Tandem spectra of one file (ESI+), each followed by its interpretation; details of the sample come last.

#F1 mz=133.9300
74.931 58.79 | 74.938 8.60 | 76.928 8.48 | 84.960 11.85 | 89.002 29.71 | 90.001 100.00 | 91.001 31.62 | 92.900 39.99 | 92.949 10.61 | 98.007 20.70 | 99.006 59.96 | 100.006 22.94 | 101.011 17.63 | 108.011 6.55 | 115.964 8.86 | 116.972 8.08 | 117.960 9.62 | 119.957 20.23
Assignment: Likely inorganic or metal-containing ion. It comes off at 6.3 min.

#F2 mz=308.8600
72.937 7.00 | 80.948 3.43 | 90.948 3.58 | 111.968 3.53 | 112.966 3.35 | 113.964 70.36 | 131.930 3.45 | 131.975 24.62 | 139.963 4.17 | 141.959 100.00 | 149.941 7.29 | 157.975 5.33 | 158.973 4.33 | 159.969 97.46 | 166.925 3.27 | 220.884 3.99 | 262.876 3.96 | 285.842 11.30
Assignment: Likely inorganic or metal-containing ion. It comes off at 6.3 min.

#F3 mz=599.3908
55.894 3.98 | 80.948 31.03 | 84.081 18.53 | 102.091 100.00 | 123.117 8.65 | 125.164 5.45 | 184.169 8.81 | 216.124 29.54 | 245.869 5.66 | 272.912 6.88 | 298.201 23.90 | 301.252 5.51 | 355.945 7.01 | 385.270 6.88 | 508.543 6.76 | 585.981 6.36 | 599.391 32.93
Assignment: No annotation. It comes off at 6.1 min.

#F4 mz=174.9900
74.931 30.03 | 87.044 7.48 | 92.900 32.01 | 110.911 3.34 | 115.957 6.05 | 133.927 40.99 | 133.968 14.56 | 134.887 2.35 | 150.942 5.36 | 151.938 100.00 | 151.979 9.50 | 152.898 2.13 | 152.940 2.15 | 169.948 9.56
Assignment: Likely inorganic or metal-containing ion. It comes off at 4.4 min.

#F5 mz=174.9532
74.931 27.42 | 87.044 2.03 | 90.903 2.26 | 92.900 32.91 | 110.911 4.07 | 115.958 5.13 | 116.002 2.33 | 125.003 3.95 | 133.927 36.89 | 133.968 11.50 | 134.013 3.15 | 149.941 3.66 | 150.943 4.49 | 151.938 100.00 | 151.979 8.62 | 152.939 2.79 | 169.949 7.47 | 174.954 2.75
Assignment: Likely inorganic or metal-containing ion. It comes off at 6.6 min.

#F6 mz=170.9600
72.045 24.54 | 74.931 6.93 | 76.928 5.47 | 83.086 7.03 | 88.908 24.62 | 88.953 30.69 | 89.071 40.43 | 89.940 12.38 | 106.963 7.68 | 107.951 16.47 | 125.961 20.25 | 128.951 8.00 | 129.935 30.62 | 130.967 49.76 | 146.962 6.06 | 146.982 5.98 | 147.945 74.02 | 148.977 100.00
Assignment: Likely inorganic or metal-containing ion. It comes off at 6.7 min.

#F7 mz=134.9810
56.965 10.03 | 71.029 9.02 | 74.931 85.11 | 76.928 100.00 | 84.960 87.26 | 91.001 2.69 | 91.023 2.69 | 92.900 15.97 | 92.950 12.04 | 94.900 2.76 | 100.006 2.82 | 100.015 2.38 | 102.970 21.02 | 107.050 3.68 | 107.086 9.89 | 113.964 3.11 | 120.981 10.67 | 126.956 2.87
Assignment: Likely inorganic or metal-containing ion. It comes off at 6.5 min.

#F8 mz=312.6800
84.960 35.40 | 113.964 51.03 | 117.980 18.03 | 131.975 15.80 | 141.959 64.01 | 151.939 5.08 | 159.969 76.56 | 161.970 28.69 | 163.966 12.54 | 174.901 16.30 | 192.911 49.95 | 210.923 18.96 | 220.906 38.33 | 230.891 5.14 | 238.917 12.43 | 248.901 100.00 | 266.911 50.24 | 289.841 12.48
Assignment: Likely inorganic or metal-containing ion. It comes off at 6.2 min.

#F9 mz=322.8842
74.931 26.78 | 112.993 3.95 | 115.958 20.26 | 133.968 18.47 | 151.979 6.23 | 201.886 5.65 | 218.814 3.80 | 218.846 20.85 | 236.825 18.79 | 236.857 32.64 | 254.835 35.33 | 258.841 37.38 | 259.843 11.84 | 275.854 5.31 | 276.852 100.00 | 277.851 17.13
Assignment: Likely inorganic or metal-containing ion. It comes off at 6.2 min.

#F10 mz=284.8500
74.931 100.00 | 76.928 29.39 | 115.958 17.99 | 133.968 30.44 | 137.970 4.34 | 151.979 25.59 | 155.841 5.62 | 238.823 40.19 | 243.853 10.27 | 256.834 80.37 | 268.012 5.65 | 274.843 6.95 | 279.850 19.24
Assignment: Likely inorganic or metal-containing ion. It comes off at 6.3 min.

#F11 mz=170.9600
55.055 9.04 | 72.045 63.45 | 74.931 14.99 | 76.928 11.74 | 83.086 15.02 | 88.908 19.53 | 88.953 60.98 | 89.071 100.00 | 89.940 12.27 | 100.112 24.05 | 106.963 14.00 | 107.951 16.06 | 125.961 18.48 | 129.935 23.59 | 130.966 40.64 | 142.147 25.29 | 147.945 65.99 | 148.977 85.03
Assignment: Likely inorganic or metal-containing ion. It comes off at 4.3 min.

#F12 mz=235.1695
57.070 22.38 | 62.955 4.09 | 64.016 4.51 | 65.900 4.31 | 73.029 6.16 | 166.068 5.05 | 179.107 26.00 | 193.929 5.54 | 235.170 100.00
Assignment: Losses from the precursor: C4H8 to 179.107. Main product ions: 179.107 C11H15O2+, 73.029 C3H5O2+, 57.070 C4H9+. [M+H]+ of C15H22O2; best candidate, uncertain: 3,5-Ditert-butyl-4-hydroxybenzaldehyde, CC(C)(C)c1cc(C=O)cc(C(C)(C)C)c1O. It comes off at 5.4 min.
Candidates for C15H22O2 [M+H]+, with the chance of each: 3,5-Ditert-butyl-4-hydroxybenzaldehyde, CC(C)(C)c1cc(C=O)cc(C(C)(C)C)c1O 0.61; 3,5-Di-tert-butylsalicylaldehyde, CC(C)(C)c1cc(C=O)c(O)c(C(C)(C)C)c1 0.10; 6-tert-butyl-2,2-dimethyl-3,4-dihydrochromen-7-ol, CC1(C)CCc2cc(C(C)(C)C)c(O)cc2O1 0.04; other 0.25

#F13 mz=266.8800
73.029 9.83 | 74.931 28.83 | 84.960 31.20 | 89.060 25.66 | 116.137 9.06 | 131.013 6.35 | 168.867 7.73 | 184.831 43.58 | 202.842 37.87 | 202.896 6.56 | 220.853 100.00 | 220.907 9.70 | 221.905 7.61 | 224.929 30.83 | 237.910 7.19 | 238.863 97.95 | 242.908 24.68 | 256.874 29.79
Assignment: Likely inorganic or metal-containing ion. It comes off at 6.7 min.

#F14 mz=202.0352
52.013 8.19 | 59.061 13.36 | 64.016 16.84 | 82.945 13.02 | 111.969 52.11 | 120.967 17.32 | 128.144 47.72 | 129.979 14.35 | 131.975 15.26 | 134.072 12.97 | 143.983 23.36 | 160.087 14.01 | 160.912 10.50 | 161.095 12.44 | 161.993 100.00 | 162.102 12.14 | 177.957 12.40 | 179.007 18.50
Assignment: No annotation. It comes off at 5.8 min.

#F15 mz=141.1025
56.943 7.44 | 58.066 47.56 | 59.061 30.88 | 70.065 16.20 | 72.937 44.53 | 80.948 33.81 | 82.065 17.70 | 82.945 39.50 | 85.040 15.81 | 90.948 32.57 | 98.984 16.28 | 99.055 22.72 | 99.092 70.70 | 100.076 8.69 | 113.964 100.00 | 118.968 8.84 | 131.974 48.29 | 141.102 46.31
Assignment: Losses from the precursor: C2H2O to 99.092, C3H6 to 99.055, C4H8 to 85.040. Ion formula probably C7H13N2O+. This spectrum alone may not be enough to confirm it. It comes off at 4.9 min.

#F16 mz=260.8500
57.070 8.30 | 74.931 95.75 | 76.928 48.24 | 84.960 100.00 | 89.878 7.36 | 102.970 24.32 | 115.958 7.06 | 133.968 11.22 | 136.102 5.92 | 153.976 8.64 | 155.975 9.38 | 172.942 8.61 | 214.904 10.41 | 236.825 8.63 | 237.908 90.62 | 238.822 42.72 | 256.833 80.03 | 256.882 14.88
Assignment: Likely inorganic or metal-containing ion. It comes off at 6.6 min.

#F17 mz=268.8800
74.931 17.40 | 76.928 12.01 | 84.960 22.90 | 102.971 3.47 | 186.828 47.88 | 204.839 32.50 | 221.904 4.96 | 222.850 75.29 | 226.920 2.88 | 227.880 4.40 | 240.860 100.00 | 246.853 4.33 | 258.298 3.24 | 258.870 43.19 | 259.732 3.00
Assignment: Likely inorganic or metal-containing ion. It comes off at 6.6 min.

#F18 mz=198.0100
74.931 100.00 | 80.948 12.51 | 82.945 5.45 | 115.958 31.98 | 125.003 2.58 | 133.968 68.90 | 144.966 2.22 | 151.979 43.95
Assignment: Likely inorganic or metal-containing ion. It comes off at 4.6 min.

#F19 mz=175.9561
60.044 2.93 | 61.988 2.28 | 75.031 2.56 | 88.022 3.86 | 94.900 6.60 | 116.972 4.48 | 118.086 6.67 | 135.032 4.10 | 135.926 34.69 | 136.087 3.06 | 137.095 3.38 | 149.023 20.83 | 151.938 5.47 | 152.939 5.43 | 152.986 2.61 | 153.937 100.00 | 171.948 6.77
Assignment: Likely inorganic or metal-containing ion. It comes off at 5.2 min.

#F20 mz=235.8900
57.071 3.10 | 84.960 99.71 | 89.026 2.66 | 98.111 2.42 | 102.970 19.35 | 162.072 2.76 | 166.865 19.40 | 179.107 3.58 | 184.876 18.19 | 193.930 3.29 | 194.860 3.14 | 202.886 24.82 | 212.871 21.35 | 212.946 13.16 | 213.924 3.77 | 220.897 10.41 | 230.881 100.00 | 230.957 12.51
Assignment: Likely inorganic or metal-containing ion. It comes off at 6.5 min.

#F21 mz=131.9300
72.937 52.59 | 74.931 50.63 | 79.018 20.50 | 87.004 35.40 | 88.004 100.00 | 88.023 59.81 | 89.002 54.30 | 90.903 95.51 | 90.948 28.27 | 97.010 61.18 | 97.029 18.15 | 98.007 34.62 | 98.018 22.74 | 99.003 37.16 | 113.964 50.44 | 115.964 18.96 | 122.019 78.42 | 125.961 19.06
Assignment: No confident match or formula. It comes off at 6.5 min.

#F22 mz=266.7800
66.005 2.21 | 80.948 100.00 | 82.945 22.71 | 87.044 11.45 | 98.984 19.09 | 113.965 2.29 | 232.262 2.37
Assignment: Likely inorganic or metal-containing ion. It comes off at 5.3 min.

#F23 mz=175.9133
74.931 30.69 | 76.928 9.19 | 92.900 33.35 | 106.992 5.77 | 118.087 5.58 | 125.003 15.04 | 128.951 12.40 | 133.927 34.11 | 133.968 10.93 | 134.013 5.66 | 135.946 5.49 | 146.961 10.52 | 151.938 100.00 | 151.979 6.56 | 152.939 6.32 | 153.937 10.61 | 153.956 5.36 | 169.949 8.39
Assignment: Likely inorganic or metal-containing ion. It comes off at 4.2 min.

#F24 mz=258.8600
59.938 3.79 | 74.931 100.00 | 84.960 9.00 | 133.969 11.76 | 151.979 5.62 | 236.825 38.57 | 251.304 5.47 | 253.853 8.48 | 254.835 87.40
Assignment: Likely inorganic or metal-containing ion. It comes off at 6.7 min.

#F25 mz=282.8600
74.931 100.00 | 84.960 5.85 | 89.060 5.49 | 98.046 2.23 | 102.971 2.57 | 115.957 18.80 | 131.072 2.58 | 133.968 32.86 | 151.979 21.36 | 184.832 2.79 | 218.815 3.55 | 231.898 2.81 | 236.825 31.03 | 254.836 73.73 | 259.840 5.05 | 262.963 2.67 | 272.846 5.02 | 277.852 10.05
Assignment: Likely inorganic or metal-containing ion. It comes off at 6.7 min.

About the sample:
Instrument: Q Exactive
This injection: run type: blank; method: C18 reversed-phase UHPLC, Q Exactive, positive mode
Project: EMP 500 Metabolomics
Keywords: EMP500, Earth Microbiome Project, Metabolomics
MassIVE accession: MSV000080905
